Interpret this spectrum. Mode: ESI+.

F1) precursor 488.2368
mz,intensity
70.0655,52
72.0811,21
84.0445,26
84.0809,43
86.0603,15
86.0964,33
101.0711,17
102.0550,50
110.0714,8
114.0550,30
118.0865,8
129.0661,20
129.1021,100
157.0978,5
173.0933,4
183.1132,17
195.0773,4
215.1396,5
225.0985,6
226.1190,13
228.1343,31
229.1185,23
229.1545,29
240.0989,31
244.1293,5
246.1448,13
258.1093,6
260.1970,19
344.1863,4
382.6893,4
Small ions: 129.1021 C6H13N2O+, 102.0550 C4H8NO2+, 70.0655 C4H8N+. Often a marker: 70.0655 (proline immonium); isomers are possible. Candidate ion formulas, none certain: C23H35N3NaO7+, score 0.20. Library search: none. Retention 1.5 min.

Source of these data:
Organism: Homo sapiens
MS platform: Q Exactive
Preparation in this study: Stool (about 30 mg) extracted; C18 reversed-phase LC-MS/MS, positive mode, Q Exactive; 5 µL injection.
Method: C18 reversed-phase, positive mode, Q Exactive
Clinical group: inflammatory bowel disease
Material: feces
Data set: SEED - Hyperbaric
Accession: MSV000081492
